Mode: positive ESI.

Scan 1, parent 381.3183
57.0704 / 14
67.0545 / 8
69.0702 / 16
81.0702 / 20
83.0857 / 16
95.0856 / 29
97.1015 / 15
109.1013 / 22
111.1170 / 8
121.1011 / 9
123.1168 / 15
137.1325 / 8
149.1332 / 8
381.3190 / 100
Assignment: By mass alone: 149.1332 C11H17+, 137.1325 C10H17+, 123.1168 C9H15+, 121.1011 C9H13+, 111.1170 C8H15+, 109.1013 C8H13+, 97.1015 C7H13+, 95.0856 C7H11+, 83.0857 C6H11+, 81.0702 C6H9+, 69.0702 C5H9+, 67.0545 C5H7+, 57.0704 C4H9+. Formula candidates: C24H45OS+ 0.44. Elutes at 183 s.

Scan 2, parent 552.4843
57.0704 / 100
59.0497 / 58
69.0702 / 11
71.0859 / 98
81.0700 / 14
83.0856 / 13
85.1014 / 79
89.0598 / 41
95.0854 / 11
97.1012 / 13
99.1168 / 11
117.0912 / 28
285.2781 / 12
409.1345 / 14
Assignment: Likely formula C30H62O7 ([M+NH4]+, ion C30H66NO7+). Likely class: Organooxygen compounds. Elutes at 183 s.
Peak formulas, by exact mass: m/z 285.2781 C18H37O2+; m/z 117.0912 C6H13O2+; m/z 99.1168 C7H15+; m/z 97.1012 C7H13+; m/z 95.0854 C7H11+; m/z 85.1014 C6H13+; m/z 83.0856 C6H11+; m/z 81.0700 C6H9+; m/z 71.0859 C5H11+; m/z 69.0702 C5H9+; m/z 59.0497 C3H7O+; m/z 57.0704 C4H9+
Structure candidates for C30H62O7 [M+NH4]+, most likely first: CCCCCCCCCCCCOCC(C)OCC(C)OCC(C)OCC(C)OCC(C)OCC(C)O 0.38; CCCCCCCCCCCCCCCOCC(C)OCC(C)OCC(C)OCCOCCOCCO 0.05; none of these 0.57

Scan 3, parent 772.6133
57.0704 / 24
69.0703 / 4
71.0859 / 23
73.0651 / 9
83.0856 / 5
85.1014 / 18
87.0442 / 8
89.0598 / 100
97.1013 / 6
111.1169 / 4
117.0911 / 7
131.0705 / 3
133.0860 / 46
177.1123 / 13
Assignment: [M+NH4]+ of C40H82O12; a weak lead is CCCCCCCCCCCCCCCCCCOCCOCCOCCOCCOCCOCCOCCOCCOCCOCCOCCO or something close to it. Likely class: Organooxygen compounds. Elutes at 184 s.
Peak formulas, by exact mass: m/z 177.1123 C8H17O4+; m/z 133.0860 C6H13O3+; m/z 117.0911 C6H13O2+; m/z 97.1013 C7H13+; m/z 89.0598 C4H9O2+; m/z 87.0442 C4H7O2+; m/z 85.1014 C6H13+; m/z 83.0856 C6H11+; m/z 73.0651 C4H9O+; m/z 71.0859 C5H11+; m/z 57.0704 C4H9+
Structure candidates for C40H82O12 [M+NH4]+, most likely first: CCCCCCCCCCCCCCCCCCOCCOCCOCCOCCOCCOCCOCCOCCOCCOCCOCCO 0.59; none of these 0.41

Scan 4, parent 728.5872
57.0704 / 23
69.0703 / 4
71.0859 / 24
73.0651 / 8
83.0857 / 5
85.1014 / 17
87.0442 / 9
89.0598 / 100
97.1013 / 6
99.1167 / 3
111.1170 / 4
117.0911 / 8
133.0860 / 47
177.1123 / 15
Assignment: [M+NH4]+ of C38H78O11; a weak lead is CCCCCCCCCCCCCCCCCCOCCOCCOCCOCCOCCOCCOCCOCCOCCOCCO or something close to it. Likely class: Organooxygen compounds. Elutes at 184 s.
Peak formulas, by exact mass: m/z 117.0911 C6H13O2+; m/z 97.1013 C7H13+; m/z 87.0442 C4H7O2+; m/z 85.1014 C6H13+; m/z 83.0857 C6H11+; m/z 73.0651 C4H9O+; m/z 71.0859 C5H11+; m/z 69.0703 C5H9+; m/z 57.0704 C4H9+
Structure candidates for C38H78O11 [M+NH4]+, most likely first: CCCCCCCCCCCCCCCCCCOCCOCCOCCOCCOCCOCCOCCOCCOCCOCCO 0.70; none of these 0.30

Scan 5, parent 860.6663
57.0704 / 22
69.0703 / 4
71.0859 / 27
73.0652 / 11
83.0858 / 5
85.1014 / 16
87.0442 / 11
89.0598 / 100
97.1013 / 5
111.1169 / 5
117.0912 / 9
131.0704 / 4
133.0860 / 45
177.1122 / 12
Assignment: [M+NH4]+ of C44H90O14; a weak lead is CCCCCCCCCCCCCCCCCCOCCOCCOCCOCCOCCOCCOCCOCCOCCOCCOCCOCCOCCO or something close to it. Likely class: Organooxygen compounds. Elutes at 184 s.
Peak formulas, by exact mass: m/z 177.1122 C8H17O4+; m/z 133.0860 C6H13O3+; m/z 117.0912 C6H13O2+; m/z 111.1169 C8H15+; m/z 97.1013 C7H13+; m/z 89.0598 C4H9O2+; m/z 87.0442 C4H7O2+; m/z 85.1014 C6H13+; m/z 83.0858 C6H11+; m/z 73.0652 C4H9O+; m/z 71.0859 C5H11+; m/z 57.0704 C4H9+
Structure candidates for C44H90O14 [M+NH4]+, most likely first: CCCCCCCCCCCCCCCCCCOCCOCCOCCOCCOCCOCCOCCOCCOCCOCCOCCOCCOCCO 0.58; none of these 0.42

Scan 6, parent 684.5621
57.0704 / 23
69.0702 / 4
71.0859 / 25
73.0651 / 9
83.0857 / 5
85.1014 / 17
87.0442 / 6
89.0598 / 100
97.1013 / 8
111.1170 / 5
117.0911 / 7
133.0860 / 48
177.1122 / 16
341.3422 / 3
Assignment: [M+NH4]+ of C36H74O10; a weak lead is CCCCCCCCCCCCCCCCCCOCCOCCOCCOCCOCCOCCOCCOCCOCCO or something close to it. Likely class: Organooxygen compounds. Elutes at 185 s.
Peak formulas, by exact mass: m/z 117.0911 C6H13O2+; m/z 111.1170 C8H15+; m/z 97.1013 C7H13+; m/z 87.0442 C4H7O2+; m/z 85.1014 C6H13+; m/z 83.0857 C6H11+; m/z 73.0651 C4H9O+; m/z 71.0859 C5H11+; m/z 57.0704 C4H9+
Structure candidates for C36H74O10 [M+NH4]+, most likely first: CCCCCCCCCCCCCCCCCCOCCOCCOCCOCCOCCOCCOCCOCCOCCO 0.56; none of these 0.44

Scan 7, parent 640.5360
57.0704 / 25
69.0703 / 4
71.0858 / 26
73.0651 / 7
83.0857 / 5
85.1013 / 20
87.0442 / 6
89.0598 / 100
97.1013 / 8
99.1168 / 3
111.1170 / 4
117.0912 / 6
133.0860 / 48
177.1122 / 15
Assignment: [M+NH4]+ of C34H70O9; a weak lead is CCCCCCCCCCCCCCCCCCOCCOCCOCCOCCOCCOCCOCCOCCO or something close to it. Likely class: Organooxygen compounds. Elutes at 185 s.
Peak formulas, by exact mass: m/z 117.0912 C6H13O2+; m/z 111.1170 C8H15+; m/z 97.1013 C7H13+; m/z 87.0442 C4H7O2+; m/z 85.1013 C6H13+; m/z 83.0857 C6H11+; m/z 73.0651 C4H9O+; m/z 71.0858 C5H11+; m/z 57.0704 C4H9+
Structure candidates for C34H70O9 [M+NH4]+, most likely first: CCCCCCCCCCCCCCCCCCOCCOCCOCCOCCOCCOCCOCCOCCO 0.62; none of these 0.38

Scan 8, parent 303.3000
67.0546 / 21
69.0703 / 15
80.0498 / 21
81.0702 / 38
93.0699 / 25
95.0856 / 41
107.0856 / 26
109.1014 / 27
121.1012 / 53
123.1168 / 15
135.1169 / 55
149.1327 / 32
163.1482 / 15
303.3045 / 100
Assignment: By mass alone: 95.0856 C7H11+, 93.0699 C7H9+, 81.0702 C6H9+, 80.0498 C5H6N+, 69.0703 C5H9+, 67.0546 C5H7+. Formula candidates: C17H39N2O2+ 0.28. Elutes at 185 s.

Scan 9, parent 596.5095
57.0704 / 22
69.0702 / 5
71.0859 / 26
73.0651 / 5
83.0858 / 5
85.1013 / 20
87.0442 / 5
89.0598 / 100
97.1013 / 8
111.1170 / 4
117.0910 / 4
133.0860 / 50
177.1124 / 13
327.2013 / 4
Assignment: [M+NH4]+ of C32H66O8; a weak lead is CCCCCCCCCCCCCCCCCCOCCOCCOCCOCCOCCOCCOCCO or something close to it. Likely class: Organooxygen compounds. Elutes at 186 s.
Peak formulas, by exact mass: m/z 327.2013 C14H31O8+; m/z 117.0910 C6H13O2+; m/z 111.1170 C8H15+; m/z 97.1013 C7H13+; m/z 87.0442 C4H7O2+; m/z 85.1013 C6H13+; m/z 83.0858 C6H11+; m/z 73.0651 C4H9O+; m/z 71.0859 C5H11+; m/z 69.0702 C5H9+; m/z 57.0704 C4H9+
Structure candidates for C32H66O8 [M+NH4]+, most likely first: CCCCCCCCCCCCCCCCCCOCCOCCOCCOCCOCCOCCOCCO 0.51; none of these 0.49

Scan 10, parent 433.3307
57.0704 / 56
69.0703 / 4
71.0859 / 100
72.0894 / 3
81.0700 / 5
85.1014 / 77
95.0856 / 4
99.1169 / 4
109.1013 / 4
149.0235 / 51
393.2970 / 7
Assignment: Likely formula C27H44O4 ([M+H]+, ion C27H45O4+). Likely class: Benzene and substituted derivatives. Elutes at 187 s.
Peak formulas, by exact mass: m/z 149.0235 C8H5O3+; m/z 95.0856 C7H11+; m/z 85.1014 C6H13+; m/z 81.0700 C6H9+; m/z 71.0859 C5H11+; m/z 69.0703 C5H9+; m/z 57.0704 C4H9+
Structure candidates for C27H44O4 [M+H]+, most likely first: CC(C)CCCCCCCOC(=O)c1ccccc1C(=O)OCCCCCCC(C)C 0.14; 2-O-decyl 1-O-nonyl benzene-1,2-dicarboxylate, CCCCCCCCCCOC(=O)c1ccccc1C(=O)OCCCCCCCCC 0.09; none of these 0.77

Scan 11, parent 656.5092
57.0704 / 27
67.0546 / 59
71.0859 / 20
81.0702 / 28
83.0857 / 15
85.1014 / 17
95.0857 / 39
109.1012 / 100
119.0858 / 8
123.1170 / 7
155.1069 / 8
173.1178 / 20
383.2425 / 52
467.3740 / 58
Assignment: Likely formula C37H66O8 ([M+NH4]+, ion C37H70NO8+). Likely class: Glycerolipids. Elutes at 187 s.
Peak formulas, by exact mass: m/z 467.3740 C28H51O5+; m/z 383.2425 C21H35O6+; m/z 173.1178 C9H17O3+; m/z 155.1069 C9H15O2+; m/z 123.1170 C9H15+; m/z 119.0858 C9H11+; m/z 109.1012 C8H13+; m/z 95.0857 C7H11+; m/z 85.1014 C6H13+; m/z 83.0857 C6H11+; m/z 81.0702 C6H9+; m/z 71.0859 C5H11+; m/z 67.0546 C5H7+; m/z 57.0704 C4H9+

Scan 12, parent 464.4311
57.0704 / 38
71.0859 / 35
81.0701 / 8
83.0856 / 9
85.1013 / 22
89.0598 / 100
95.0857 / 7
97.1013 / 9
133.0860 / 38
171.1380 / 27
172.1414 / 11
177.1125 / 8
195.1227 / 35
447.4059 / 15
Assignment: [M+NH4]+ of C26H54O5; a weak lead is 2-[2-[2-(2-octadecoxyethoxy)ethoxy]ethoxy]ethanol, CCCCCCCCCCCCCCCCCCOCCOCCOCCOCCO or something close to it. Likely class: Organooxygen compounds. Elutes at 188 s.
Peak formulas, by exact mass: m/z 447.4059 C26H55O5+ loss of NH3; m/z 195.1227 C8H19O5+; m/z 171.1380 C10H19O2+; m/z 97.1013 C7H13+; m/z 95.0857 C7H11+; m/z 85.1013 C6H13+; m/z 83.0856 C6H11+; m/z 81.0701 C6H9+; m/z 71.0859 C5H11+; m/z 57.0704 C4H9+
Structure candidates for C26H54O5 [M+NH4]+, most likely first: 2-[2-[2-(2-octadecoxyethoxy)ethoxy]ethoxy]ethanol, CCCCCCCCCCCCCCCCCCOCCOCCOCCOCCO 0.42; none of these 0.58

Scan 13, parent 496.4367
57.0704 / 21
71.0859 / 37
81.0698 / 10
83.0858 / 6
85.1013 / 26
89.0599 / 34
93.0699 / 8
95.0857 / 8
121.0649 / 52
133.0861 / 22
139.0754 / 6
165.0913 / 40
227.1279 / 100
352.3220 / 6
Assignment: By mass alone: 133.0861 C6H13O3+, 121.0649 C8H9O+, 95.0857 C7H11+, 93.0699 C7H9+, 89.0599 C4H9O2+, 85.1013 C6H13+, 83.0858 C6H11+, 81.0698 C6H9+, 71.0859 C5H11+, 57.0704 C4H9+. Often a marker: 133.0861 (polyethylene glycol unit), 89.0599 (polyethylene glycol unit); isomers are possible. Elutes at 188 s.

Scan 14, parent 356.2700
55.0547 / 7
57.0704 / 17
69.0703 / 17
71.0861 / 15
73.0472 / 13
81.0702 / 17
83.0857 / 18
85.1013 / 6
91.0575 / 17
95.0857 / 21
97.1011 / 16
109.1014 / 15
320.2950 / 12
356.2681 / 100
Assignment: By mass alone: 109.1014 C8H13+, 97.1011 C7H13+, 95.0857 C7H11+, 85.1013 C6H13+, 83.0857 C6H11+, 81.0702 C6H9+, 71.0861 C5H11+, 69.0703 C5H9+, 57.0704 C4H9+, 55.0547 C4H7+. Formula candidates: C22H34N3O+ 0.14. Elutes at 188 s.

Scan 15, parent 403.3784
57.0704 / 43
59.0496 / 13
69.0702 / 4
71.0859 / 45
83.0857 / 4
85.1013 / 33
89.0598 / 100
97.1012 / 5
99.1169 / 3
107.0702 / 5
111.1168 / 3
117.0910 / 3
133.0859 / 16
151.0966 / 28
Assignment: Likely 2-[2-(2-octadecoxyethoxy)ethoxy]ethanol, CCCCCCCCCCCCCCCCCCOCCOCCOCCO or a close isomer (C24H50O4, [M+H]+). Likely class: Organooxygen compounds. Elutes at 189 s.
Peak formulas, by exact mass: m/z 151.0966 C6H15O4+; m/z 107.0702 C4H11O3+; m/z 97.1012 C7H13+; m/z 85.1013 C6H13+; m/z 83.0857 C6H11+; m/z 71.0859 C5H11+; m/z 69.0702 C5H9+; m/z 59.0496 C3H7O+; m/z 57.0704 C4H9+
Structure candidates for C24H50O4 [M+H]+, most likely first: 2-[2-(2-octadecoxyethoxy)ethoxy]ethanol, CCCCCCCCCCCCCCCCCCOCCOCCOCCO 0.71; none of these 0.29

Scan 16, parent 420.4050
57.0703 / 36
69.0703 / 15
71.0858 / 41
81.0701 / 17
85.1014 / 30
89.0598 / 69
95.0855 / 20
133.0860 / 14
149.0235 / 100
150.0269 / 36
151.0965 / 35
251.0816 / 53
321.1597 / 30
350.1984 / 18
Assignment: Likely formula C24H50O4 ([M+NH4]+, ion C24H54NO4+). Elutes at 189 s.
Peak formulas, by exact mass: m/z 151.0965 C6H15O4+; m/z 95.0855 C7H11+; m/z 85.1014 C6H13+; m/z 81.0701 C6H9+; m/z 71.0858 C5H11+; m/z 69.0703 C5H9+; m/z 57.0703 C4H9+
Structure candidates for C24H50O4 [M+NH4]+, most likely first: 2-[2-(2-octadecoxyethoxy)ethoxy]ethanol, CCCCCCCCCCCCCCCCCCOCCOCCOCCO 0.23; CC(C)CCCCCCCCCCCCCCCOCCOCCOCCO (in silico) 0.04; none of these 0.73

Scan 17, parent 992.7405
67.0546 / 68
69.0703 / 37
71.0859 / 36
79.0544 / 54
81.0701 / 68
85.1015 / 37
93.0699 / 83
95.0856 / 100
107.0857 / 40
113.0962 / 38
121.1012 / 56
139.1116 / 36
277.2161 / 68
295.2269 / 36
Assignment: Tentative composition C57H102NO12+. Elutes at 189 s.
Peak formulas, by exact mass: m/z 295.2269 C18H31O3+; m/z 277.2161 C18H29O2+; m/z 139.1116 C9H15O+; m/z 121.1012 C9H13+; m/z 113.0962 C7H13O+; m/z 107.0857 C8H11+; m/z 95.0856 C7H11+; m/z 93.0699 C7H9+; m/z 85.1015 C6H13+; m/z 81.0701 C6H9+; m/z 79.0544 C6H7+; m/z 71.0859 C5H11+; m/z 69.0703 C5H9+; m/z 67.0546 C5H7+

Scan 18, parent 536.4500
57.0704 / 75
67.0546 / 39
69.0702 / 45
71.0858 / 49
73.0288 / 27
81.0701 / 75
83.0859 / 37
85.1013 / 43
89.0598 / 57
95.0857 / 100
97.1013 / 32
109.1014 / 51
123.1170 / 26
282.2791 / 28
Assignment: By mass alone: 123.1170 C9H15+, 109.1014 C8H13+, 97.1013 C7H13+, 95.0857 C7H11+, 89.0598 C4H9O2+, 85.1013 C6H13+, 83.0859 C6H11+, 81.0701 C6H9+, 73.0288 C3H5O2+, 71.0858 C5H11+, 69.0702 C5H9+, 67.0546 C5H7+, 57.0704 C4H9+. Often a marker: 89.0598 (polyethylene glycol unit); isomers are possible. Formula candidates: C29H62NO7+ 0.24. Elutes at 190 s.

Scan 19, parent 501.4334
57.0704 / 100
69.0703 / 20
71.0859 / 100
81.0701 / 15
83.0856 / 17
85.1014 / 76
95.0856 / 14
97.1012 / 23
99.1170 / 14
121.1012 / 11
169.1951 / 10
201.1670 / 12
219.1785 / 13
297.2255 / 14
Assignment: Tentative composition C30H61O3S+. Elutes at 190 s.
Peak formulas, by exact mass: m/z 219.1785 C12H27OS+; m/z 201.1670 C12H25S+; m/z 169.1951 C12H25+; m/z 121.1012 C9H13+; m/z 99.1170 C7H15+; m/z 97.1012 C7H13+; m/z 95.0856 C7H11+; m/z 85.1014 C6H13+; m/z 83.0856 C6H11+; m/z 81.0701 C6H9+; m/z 71.0859 C5H11+; m/z 69.0703 C5H9+; m/z 57.0704 C4H9+
Structure candidates for C30H60O3S [M+H]+, most likely first: O-(2,3-dihydroxypropyl) 3,3-dioctylundecanethioate, CCCCCCCCC(CCCCCCCC)(CCCCCCCC)CC(=S)OCC(O)CO 0.04; 3-hexadecylsulfanyldodecyl 2-hydroxyacetate, CCCCCCCCCCCCCCCCSC(CCCCCCCCC)CCOC(=O)CO 0.03; O-(2,3-dihydroxypropyl) 2,2-dioctylundecanethioate, CCCCCCCCCC(CCCCCCCC)(CCCCCCCC)C(=S)OCC(O)CO 0.03; none of these 0.90

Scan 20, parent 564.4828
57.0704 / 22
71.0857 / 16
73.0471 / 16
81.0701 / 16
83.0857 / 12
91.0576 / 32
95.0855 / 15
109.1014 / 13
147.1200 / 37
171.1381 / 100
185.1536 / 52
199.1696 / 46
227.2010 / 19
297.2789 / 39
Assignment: By mass alone: 171.1381 C10H19O2+, 109.1014 C8H13+, 95.0855 C7H11+, 83.0857 C6H11+, 81.0701 C6H9+, 71.0857 C5H11+, 57.0704 C4H9+. Formula candidates: C31H66NO7+ 0.33. Elutes at 191 s.

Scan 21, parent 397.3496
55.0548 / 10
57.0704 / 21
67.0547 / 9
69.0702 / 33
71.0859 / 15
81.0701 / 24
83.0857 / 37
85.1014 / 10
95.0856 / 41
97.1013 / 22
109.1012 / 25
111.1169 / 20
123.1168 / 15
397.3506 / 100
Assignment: Formula candidates: C25H49OS+ 0.59. Under C25H49OS+: peaks explained: 123.1168 C9H15+, 111.1169 C8H15+, 109.1012 C8H13+, 97.1013 C7H13+, 95.0856 C7H11+, 85.1014 C6H13+, 83.0857 C6H11+, 81.0701 C6H9+, 71.0859 C5H11+, 69.0702 C5H9+, 67.0547 C5H7+, 57.0704 C4H9+, 55.0548 C4H7+. Elutes at 191 s.

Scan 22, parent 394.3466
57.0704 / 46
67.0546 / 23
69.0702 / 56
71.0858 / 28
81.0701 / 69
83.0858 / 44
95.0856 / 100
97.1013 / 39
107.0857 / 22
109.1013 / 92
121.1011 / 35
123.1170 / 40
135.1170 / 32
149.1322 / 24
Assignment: Formula candidates: C28H44N+ 0.89. Under C28H44N+: main product ions: 149.1322 C11H17+, 135.1170 C10H15+, 123.1170 C9H15+, 121.1011 C9H13+, 109.1013 C8H13+, 107.0857 C8H11+, 97.1013 C7H13+, 95.0856 C7H11+, 83.0858 C6H11+, 81.0701 C6H9+, 71.0858 C5H11+, 69.0702 C5H9+, 67.0546 C5H7+, 57.0704 C4H9+. Elutes at 192 s.

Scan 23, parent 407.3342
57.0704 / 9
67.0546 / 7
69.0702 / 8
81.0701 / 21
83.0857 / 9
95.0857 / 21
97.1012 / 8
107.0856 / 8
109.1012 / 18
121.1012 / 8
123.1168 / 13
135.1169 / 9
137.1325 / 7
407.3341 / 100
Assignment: Likely formula C26H46OS ([M+H]+, ion C26H47OS+). Elutes at 192 s.
Peak formulas, by exact mass: m/z 407.3341 C26H47OS+ precursor; m/z 137.1325 C10H17+; m/z 135.1169 C10H15+; m/z 123.1168 C9H15+; m/z 121.1012 C9H13+; m/z 109.1012 C8H13+; m/z 107.0856 C8H11+; m/z 97.1012 C7H13+; m/z 95.0857 C7H11+; m/z 83.0857 C6H11+; m/z 81.0701 C6H9+; m/z 69.0702 C5H9+; m/z 67.0546 C5H7+; m/z 57.0704 C4H9+

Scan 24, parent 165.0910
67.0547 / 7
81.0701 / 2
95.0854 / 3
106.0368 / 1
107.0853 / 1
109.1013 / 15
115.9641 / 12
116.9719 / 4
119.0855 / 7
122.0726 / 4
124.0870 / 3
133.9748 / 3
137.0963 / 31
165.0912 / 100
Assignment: Tentatively Duroquinone, CC1=C(C)C(=O)C(C)=C(C)C1=O (C10H12O2, [M+H]+). Elutes at 192 s.
Peak formulas, by exact mass: m/z 165.0912 C10H13O2+ precursor; m/z 137.0963 C9H13O+ loss of CO; m/z 122.0726 C8H10O+•; m/z 119.0855 C9H11+ loss of CH2O2; m/z 109.1013 C8H13+ loss of C2O2; m/z 107.0853 C8H11+ loss of C2H2O2; m/z 95.0854 C7H11+ loss of C3H2O2; m/z 81.0701 C6H9+ loss of C4H4O2; m/z 67.0547 C5H7+ loss of C5H6O2
Structure candidates for C10H12O2 [M+H]+, most likely first: Duroquinone, CC1=C(C)C(=O)C(C)=C(C)C1=O 0.51; CC1=C2CCC(C)C=C2OC1=O 0.06; none of these 0.43

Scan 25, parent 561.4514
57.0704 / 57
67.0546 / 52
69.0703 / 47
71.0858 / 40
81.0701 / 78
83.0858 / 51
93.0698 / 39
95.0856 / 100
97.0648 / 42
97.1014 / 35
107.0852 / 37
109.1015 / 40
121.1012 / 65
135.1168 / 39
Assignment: Tentative composition C35H61O5+. Elutes at 192 s.
Peak formulas, by exact mass: m/z 135.1168 C10H15+; m/z 121.1012 C9H13+; m/z 109.1015 C8H13+; m/z 107.0852 C8H11+; m/z 97.1014 C7H13+; m/z 97.0648 C6H9O+; m/z 95.0856 C7H11+; m/z 93.0698 C7H9+; m/z 83.0858 C6H11+; m/z 81.0701 C6H9+; m/z 71.0858 C5H11+; m/z 69.0703 C5H9+; m/z 67.0546 C5H7+; m/z 57.0704 C4H9+

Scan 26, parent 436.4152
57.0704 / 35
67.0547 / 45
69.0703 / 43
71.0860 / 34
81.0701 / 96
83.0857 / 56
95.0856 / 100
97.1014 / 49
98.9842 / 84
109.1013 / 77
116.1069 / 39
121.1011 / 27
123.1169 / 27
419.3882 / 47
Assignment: A weak lead: FA 28:2;O amide, C28H53NO2, [M+H]+. Elutes at 194 s.
Peak formulas, by exact mass: m/z 419.3882 C28H51O2+ loss of NH3; m/z 123.1169 C9H15+; m/z 121.1011 C9H13+; m/z 116.1069 C6H14NO+; m/z 109.1013 C8H13+; m/z 97.1014 C7H13+; m/z 95.0856 C7H11+; m/z 83.0857 C6H11+; m/z 81.0701 C6H9+; m/z 71.0860 C5H11+; m/z 69.0703 C5H9+; m/z 67.0547 C5H7+; m/z 57.0704 C4H9+

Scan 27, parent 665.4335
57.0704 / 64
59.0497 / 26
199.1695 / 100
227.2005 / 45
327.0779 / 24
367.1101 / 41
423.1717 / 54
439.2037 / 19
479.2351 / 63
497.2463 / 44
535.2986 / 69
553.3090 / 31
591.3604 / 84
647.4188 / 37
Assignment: By mass alone: 59.0497 C3H7O+, 57.0704 C4H9+. Formula candidates: C41H62O5P+ 0.18. Elutes at 194 s.

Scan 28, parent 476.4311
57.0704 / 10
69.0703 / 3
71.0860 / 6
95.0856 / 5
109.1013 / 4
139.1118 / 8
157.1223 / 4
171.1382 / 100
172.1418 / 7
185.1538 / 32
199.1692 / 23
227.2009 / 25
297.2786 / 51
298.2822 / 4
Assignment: Formula candidates: C27H58NO5+ 0.56. If right, neutral C27H54O5, [M+NH4]+. Under C27H58NO5+: fragment formulas: 227.2009 C14H27O2+, 199.1692 C12H23O2+, 185.1538 C11H21O2+, 171.1382 C10H19O2+, 139.1118 C9H15O+, 95.0856 C7H11+, 71.0860 C5H11+, 57.0704 C4H9+. Elutes at 195 s.

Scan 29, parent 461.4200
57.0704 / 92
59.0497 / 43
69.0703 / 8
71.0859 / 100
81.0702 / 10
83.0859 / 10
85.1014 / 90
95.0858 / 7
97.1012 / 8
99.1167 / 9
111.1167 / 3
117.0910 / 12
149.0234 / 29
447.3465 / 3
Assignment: Tentative composition C27H57O5+. Elutes at 196 s.
Peak formulas, by exact mass: m/z 117.0910 C6H13O2+; m/z 99.1167 C7H15+; m/z 97.1012 C7H13+; m/z 95.0858 C7H11+; m/z 85.1014 C6H13+; m/z 83.0859 C6H11+; m/z 81.0702 C6H9+; m/z 71.0859 C5H11+; m/z 69.0703 C5H9+; m/z 59.0497 C3H7O+; m/z 57.0704 C4H9+
Structure candidates for C27H56O5 [M+H]+, most likely first: CCCCCCCCCCCCCCCOCC(C)OCC(C)OCC(C)OCC(C)O (in silico) 0.15; none of these 0.85

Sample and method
Mass spectrometer: Q Exactive
Study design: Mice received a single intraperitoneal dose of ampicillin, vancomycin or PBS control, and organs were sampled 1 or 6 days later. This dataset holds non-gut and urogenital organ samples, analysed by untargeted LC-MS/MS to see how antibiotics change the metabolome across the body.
Run type: blank
Title: ABX 3D Mouse Plates 22-28
